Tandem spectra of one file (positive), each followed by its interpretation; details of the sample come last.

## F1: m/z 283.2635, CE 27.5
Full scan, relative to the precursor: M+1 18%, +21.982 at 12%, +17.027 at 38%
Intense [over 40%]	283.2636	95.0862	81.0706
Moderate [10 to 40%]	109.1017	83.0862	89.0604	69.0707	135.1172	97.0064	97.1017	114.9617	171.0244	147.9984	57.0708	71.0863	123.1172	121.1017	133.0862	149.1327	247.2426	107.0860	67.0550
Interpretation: Ion C18H35O2+, likely [M+H]+ of C18H34O2; structure open. Confidence 0.79. Retention 1078 s.
Peak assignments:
57.0708 C4H9+
67.0550 C5H7+
69.0707 C5H9+
71.0863 C5H11+
81.0706 C6H9+
83.0862 C6H11+
95.0862 C7H11+
97.1017 C7H13+
107.0860 C8H11+
109.1017 C8H13+
121.1017 C9H13+
123.1172 C9H15+
135.1172 C10H15+
149.1327 C11H17+
247.2426 C18H31+ (2 H2O lost)
283.2636 precursor

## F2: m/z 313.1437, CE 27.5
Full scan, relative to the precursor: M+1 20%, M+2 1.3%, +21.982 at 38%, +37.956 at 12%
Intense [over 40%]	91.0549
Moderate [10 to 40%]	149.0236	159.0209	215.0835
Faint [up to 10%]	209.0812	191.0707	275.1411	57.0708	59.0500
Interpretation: Likely Benzyl butyl phthalate, CCCCOC(=O)c1ccccc1C(=O)OCc1ccccc1 or a close isomer (C19H20O4, [M+H]+). Class: Benzene and substituted derivatives. Confidence 0.83. Retention 1080 s.
Ranked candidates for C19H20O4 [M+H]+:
Benzyl butyl phthalate, CCCCOC(=O)c1ccccc1C(=O)OCc1ccccc1 (0.83)
something else (0.17)
Peak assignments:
57.0708 C4H9+
91.0549 C7H7+
149.0236 C8H5O3+
191.0707 C11H11O3+
209.0812 C11H13O4+

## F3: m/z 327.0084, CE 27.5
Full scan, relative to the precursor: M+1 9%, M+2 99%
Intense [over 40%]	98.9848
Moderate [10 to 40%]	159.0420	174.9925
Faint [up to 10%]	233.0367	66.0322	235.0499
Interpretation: Ion formula probably C9H19Cl3O4P+. Retention 1080 s.

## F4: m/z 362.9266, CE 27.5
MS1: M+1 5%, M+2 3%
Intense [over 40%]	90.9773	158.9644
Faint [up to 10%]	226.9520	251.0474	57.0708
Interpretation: Probably not a sample metabolite as such: salt cluster ion, C5H5O10Na6+. Confidence 0.94. Retention 1080 s.

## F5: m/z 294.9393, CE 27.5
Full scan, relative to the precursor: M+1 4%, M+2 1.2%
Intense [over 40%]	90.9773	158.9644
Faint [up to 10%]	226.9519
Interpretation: Likely inorganic or metal-containing ion. Confidence 0.80. Retention 1080 s.

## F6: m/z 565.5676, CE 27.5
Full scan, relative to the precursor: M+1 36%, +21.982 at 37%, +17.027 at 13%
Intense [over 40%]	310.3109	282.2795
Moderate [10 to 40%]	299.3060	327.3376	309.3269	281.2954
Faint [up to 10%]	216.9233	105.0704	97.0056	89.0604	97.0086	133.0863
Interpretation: Likely N-[2-(hexadecanoylamino)ethyl]octadecanamide, CCCCCCCCCCCCCCCCCC(=O)NCCNC(=O)CCCCCCCCCCCCCCC or a close isomer (C36H72N2O2, [M+H]+). Confidence 0.72. Retention 1081 s.
Ranked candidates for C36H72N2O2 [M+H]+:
N-[2-(hexadecanoylamino)ethyl]octadecanamide, CCCCCCCCCCCCCCCCCC(=O)NCCNC(=O)CCCCCCCCCCCCCCC (0.72)
something else (0.28)
Peak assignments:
281.2954 C18H37N2+
282.2795 C18H36NO+
309.3269 C20H41N2+
310.3109 C20H40NO+
327.3376 C20H43N2O+

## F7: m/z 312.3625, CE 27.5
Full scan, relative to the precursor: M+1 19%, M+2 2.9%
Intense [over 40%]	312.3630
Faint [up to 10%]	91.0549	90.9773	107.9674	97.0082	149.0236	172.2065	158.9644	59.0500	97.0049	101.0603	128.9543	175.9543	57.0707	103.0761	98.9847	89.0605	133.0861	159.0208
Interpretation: Fragments with one fitting formula: 172.2065 C11H26N+, 103.0761 C5H11O2+, 101.0603 C5H9O2+, 91.0549 C7H7+, 89.0605 C4H9O2+. Commonly read as 91.0549 (benzyl or tropylium), though other structures fit. Retention 1083 s.

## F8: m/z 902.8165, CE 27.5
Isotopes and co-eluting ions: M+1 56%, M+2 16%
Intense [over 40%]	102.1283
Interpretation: Ion formula probably C57H108NO6+. This scan alone may not settle the call. Confidence 0.90. Retention 1085 s.

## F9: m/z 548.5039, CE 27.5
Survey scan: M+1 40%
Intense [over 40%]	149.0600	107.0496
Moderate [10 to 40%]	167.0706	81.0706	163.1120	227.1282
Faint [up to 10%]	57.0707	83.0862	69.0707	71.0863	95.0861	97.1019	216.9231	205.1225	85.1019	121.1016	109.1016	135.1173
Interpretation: Likely Irganox 1076, CCCCCCCCCCCCCCCCCCOC(=O)CCc1cc(C(C)(C)C)c(O)c(C(C)(C)C)c1 or a close isomer (C35H62O3, [M+NH4]+). Confidence 0.82. Retention 1087 s.
Ranked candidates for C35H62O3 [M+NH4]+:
Irganox 1076, CCCCCCCCCCCCCCCCCCOC(=O)CCc1cc(C(C)(C)C)c(O)c(C(C)(C)C)c1 (0.82)
something else (0.18)
Peak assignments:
57.0707 C4H9+
69.0707 C5H9+
71.0863 C5H11+
81.0706 C6H9+
83.0862 C6H11+
85.1019 C6H13+
95.0861 C7H11+
97.1019 C7H13+
107.0496 C7H7O+
121.1016 C9H13+
149.0600 C9H9O2+
163.1120 C11H15O+
167.0706 C9H11O3+
205.1225 C13H17O2+

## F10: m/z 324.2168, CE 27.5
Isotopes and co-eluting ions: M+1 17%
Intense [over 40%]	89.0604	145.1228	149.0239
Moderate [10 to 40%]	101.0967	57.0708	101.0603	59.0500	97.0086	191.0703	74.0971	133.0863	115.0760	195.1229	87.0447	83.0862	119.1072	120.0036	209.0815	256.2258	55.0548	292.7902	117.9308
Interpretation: Ion formula probably C18H30NO4+. Confidence 0.71. Retention 1088 s.
Peak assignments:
55.0548 C4H7+
57.0708 C4H9+
59.0500 C3H7O+
83.0862 C6H11+
87.0447 C4H7O2+
101.0603 C5H9O2+
101.0967 C6H13O+
115.0760 C6H11O2+
119.1072 C6H15O2+
145.1228 C8H17O2+
149.0239 C8H5O3+
209.0815 C11H13O4+

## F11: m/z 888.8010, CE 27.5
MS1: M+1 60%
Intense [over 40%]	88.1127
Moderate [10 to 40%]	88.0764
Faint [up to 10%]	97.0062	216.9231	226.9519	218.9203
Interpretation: Fragments with one fitting formula: 88.1127 C5H14N+, 88.0764 C4H10NO+. Retention 1089 s.

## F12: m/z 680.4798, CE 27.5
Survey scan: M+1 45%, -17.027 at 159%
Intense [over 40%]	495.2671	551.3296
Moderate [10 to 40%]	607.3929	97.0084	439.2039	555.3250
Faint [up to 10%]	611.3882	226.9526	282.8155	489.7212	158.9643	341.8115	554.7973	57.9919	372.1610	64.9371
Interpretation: [M+NH4]+ of C42H63O4P; best candidate, uncertain: Tris(2,4-di-tert-butylphenyl)phosphate, CC(C)(C)c1ccc(OP(=O)(Oc2ccc(C(C)(C)C)cc2C(C)(C)C)Oc2ccc(C(C)(C)C)cc2C(C)(C)C)c(C(C)(C)C)c1. Class: Organic phosphoric acids and derivatives. Confidence 0.62. Retention 1089 s.
Ranked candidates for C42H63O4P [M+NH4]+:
Tris(2,4-di-tert-butylphenyl)phosphate, CC(C)(C)c1ccc(OP(=O)(Oc2ccc(C(C)(C)C)cc2C(C)(C)C)Oc2ccc(C(C)(C)C)cc2C(C)(C)C)c(C(C)(C)C)c1 (0.62)
something else (0.38)
Peak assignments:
439.2039 C26H32O4P+
495.2671 C30H40O4P+
551.3296 C34H48O4P+
607.3929 C38H56O4P+ (C4H11N lost)

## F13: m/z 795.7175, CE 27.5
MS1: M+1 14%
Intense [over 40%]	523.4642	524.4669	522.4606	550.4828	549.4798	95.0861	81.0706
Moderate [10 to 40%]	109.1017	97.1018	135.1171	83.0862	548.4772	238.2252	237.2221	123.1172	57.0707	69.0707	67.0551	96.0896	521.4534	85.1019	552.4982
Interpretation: The ion is C48H95N2O6+. This ion alone may not settle the call. Confidence 0.94. Retention 1092 s.
Peak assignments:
57.0707 C4H9+
67.0551 C5H7+
69.0707 C5H9+
81.0706 C6H9+
83.0862 C6H11+
85.1019 C6H13+
95.0861 C7H11+
97.1018 C7H13+
109.1017 C8H13+
123.1172 C9H15+
135.1171 C10H15+
237.2221 C16H29O+
521.4534 C28H61N2O6+

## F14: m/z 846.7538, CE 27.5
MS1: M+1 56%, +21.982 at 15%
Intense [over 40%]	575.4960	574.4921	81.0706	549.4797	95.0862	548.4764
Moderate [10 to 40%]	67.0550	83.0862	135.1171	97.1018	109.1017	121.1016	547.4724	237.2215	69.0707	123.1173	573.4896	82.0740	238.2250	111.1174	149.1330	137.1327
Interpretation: The ion is C53H100NO6+. Confidence 0.91. Retention 1092 s.
Peak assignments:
67.0550 C5H7+
69.0707 C5H9+
81.0706 C6H9+
83.0862 C6H11+
95.0862 C7H11+
97.1018 C7H13+
109.1017 C8H13+
111.1174 C8H15+
121.1016 C9H13+
123.1173 C9H15+
135.1171 C10H15+
137.1327 C10H17+
149.1330 C11H17+
237.2215 C16H29O+
573.4896 C37H65O4+

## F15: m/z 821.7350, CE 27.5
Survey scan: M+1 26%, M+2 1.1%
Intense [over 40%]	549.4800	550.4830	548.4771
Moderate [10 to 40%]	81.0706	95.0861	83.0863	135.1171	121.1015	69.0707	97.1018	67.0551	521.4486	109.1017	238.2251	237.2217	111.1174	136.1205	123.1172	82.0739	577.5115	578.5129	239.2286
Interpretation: The ion is C50H97N2O6+. This ion alone may not settle the call. Confidence 0.96. Retention 1093 s.
Peak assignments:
67.0551 C5H7+
69.0707 C5H9+
81.0706 C6H9+
83.0863 C6H11+
95.0861 C7H11+
97.1018 C7H13+
109.1017 C8H13+
111.1174 C8H15+
121.1015 C9H13+
123.1172 C9H15+
135.1171 C10H15+
237.2217 C16H29O+

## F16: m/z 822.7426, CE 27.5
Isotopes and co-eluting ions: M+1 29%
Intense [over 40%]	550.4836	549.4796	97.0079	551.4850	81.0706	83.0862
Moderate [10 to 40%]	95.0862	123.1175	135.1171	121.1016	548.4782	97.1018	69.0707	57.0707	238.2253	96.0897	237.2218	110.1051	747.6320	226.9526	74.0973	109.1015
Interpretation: Fragments with one fitting formula: 135.1171 C10H15+, 123.1175 C9H15+, 121.1016 C9H13+, 109.1015 C8H13+, 97.1018 C7H13+, 95.0862 C7H11+, 83.0862 C6H11+, 81.0706 C6H9+, 74.0973 C4H12N+, 69.0707 C5H9+. Retention 1094 s.

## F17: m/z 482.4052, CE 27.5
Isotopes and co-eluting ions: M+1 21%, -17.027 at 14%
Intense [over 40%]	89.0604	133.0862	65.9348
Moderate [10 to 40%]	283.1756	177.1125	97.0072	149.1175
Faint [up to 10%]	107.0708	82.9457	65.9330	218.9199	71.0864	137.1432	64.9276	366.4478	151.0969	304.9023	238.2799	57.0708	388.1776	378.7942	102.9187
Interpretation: Ion C25H56NO7+, likely [M+NH4]+ of C25H52O7; structure open. Confidence 0.87. Retention 1094 s.
Ranked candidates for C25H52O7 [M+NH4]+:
CCCCCCCCCCCCCOCCOCCOCCOCCOCCOCCO (0.27)
CCCCCCCCCCCC(C)OCCOCCOCCOCCOCCOCCO (in silico) (0.08)
something else (0.65)
Peak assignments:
57.0708 C4H9+
71.0864 C5H11+
107.0708 C4H11O3+
149.1175 C7H17O3+
151.0969 C6H15O4+
283.1756 C12H27O7+

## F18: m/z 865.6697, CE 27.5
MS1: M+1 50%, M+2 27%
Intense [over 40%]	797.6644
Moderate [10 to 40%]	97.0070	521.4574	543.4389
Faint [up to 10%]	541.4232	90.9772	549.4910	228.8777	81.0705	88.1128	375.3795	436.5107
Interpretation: The ion is C53H94KO6+. This ion alone may not settle the call. Retention 1096 s.

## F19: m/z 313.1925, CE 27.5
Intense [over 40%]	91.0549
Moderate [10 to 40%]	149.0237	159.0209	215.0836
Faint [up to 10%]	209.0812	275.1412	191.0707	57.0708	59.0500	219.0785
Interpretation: Fragments with one fitting formula: 91.0549 C7H7+. Commonly read as 91.0549 (benzyl or tropylium), though other structures fit. The spectrum may be mixed. Retention 1097 s.

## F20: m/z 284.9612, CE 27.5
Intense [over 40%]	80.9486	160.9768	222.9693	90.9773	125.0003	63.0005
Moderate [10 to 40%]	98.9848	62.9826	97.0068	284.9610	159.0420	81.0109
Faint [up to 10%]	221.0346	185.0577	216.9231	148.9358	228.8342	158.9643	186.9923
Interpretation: C6H12Cl3O4P, seen as [M+H]+; assigned to Tris(2-chloroethyl) phosphate, O=P(OCCCl)(OCCCl)OCCCl. The spectrum may be mixed. Retention 1100 s.

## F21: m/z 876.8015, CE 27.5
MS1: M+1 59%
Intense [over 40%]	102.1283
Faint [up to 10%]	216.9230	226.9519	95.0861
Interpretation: The ion is C55H106NO6+. This scan alone may not settle the call. Confidence 0.94. Retention 1100 s.

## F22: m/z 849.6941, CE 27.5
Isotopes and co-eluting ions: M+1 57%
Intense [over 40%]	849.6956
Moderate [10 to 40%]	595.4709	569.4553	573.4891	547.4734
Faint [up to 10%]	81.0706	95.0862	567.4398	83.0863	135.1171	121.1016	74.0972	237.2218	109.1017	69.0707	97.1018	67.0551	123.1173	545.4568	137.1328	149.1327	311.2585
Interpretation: Ion formula probably C53H94NaO6+. Retention 1101 s.
Peak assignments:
67.0551 C5H7+
69.0707 C5H9+
81.0706 C6H9+
83.0863 C6H11+
95.0862 C7H11+
97.1018 C7H13+
109.1017 C8H13+
121.1016 C9H13+
123.1173 C9H15+
135.1171 C10H15+
137.1328 C10H17+
149.1327 C11H17+
237.2218 C16H29O+
311.2585 C19H35O3+
545.4568 C33H62NaO4+
567.4398 C35H60NaO4+
569.4553 C35H62NaO4+
595.4709 C37H64NaO4+
849.6956 precursor

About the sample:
Species: Homo sapiens
MS platform: Thermo Q Exactive Orbitrap
This injection: method: hexane phase; reversed phase C18; positive mode; treatment: adipogenic differentiation cocktail; extract: hexane phase; time: day 6; strain: TERT-hWA; material: Adipocyte spheroids
Data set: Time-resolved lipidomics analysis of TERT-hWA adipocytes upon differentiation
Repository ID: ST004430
